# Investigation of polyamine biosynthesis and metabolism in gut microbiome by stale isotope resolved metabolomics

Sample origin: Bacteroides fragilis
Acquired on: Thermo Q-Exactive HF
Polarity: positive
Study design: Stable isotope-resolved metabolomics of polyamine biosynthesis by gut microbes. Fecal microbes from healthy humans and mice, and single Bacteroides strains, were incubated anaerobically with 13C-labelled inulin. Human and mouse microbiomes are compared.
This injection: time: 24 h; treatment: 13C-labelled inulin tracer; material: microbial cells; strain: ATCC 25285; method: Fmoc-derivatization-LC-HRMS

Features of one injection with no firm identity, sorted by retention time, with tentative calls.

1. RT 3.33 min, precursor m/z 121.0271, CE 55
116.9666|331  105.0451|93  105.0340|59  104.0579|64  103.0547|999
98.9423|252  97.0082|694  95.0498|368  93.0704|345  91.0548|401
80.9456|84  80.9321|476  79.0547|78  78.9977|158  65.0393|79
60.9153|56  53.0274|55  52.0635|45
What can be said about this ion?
Small ions: 65.0393 C5H5+. Formula: undetermined. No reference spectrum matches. The spectrum may be mixed.

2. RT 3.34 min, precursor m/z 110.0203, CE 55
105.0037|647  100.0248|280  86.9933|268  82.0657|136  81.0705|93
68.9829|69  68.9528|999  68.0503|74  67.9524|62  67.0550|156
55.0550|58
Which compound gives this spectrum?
Formula: undetermined. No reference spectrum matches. The spectrum may be mixed.

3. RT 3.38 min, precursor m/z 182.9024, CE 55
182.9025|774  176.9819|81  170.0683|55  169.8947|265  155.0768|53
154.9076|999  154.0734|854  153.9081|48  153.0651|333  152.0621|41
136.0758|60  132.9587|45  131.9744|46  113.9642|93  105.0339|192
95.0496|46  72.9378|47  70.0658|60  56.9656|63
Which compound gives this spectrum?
Reads as inorganic or metal-containing ion.

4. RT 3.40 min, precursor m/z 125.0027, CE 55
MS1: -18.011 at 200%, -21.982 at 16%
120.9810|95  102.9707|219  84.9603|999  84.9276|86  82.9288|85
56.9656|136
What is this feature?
Reads as inorganic or metal-containing ion.

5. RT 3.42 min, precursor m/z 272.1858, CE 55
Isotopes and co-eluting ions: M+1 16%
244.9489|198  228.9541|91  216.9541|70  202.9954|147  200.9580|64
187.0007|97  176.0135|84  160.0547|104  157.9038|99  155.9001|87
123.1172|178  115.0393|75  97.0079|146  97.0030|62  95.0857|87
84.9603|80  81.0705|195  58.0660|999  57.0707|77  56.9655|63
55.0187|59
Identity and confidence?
Ion C14H26NO4+, likely [M+H]+ of C14H25NO4; structure open.
Possible structures for C14H25NO4 [M+H]+ (probability): CC1(C)CC(OC(=O)CCCC(=O)O)CC(C)(C)N1: 0.21; COC(=O)CCC(=O)OC1CC(C)(C)NC(C)(C)C1: 0.15; something else: 0.64

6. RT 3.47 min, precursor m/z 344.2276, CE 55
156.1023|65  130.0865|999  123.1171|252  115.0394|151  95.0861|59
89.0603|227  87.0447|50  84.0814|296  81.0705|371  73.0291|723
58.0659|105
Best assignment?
Composition C14H34NO8+; not identified further. Likely class: Organooxygen compounds. This scan alone may not settle the call. The spectrum may be mixed.

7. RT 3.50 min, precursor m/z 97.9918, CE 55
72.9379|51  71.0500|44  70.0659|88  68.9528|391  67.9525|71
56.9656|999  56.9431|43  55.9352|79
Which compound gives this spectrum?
Reads as inorganic or metal-containing ion. The spectrum may be mixed.

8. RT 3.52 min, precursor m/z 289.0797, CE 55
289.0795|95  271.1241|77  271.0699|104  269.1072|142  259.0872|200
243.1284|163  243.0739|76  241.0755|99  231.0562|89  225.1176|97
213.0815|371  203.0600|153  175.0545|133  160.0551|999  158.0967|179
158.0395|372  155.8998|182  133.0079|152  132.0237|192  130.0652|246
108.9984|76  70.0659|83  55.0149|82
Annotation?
Small ions: 70.0659 C4H8N+. Formula: undetermined. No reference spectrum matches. The spectrum may be mixed.
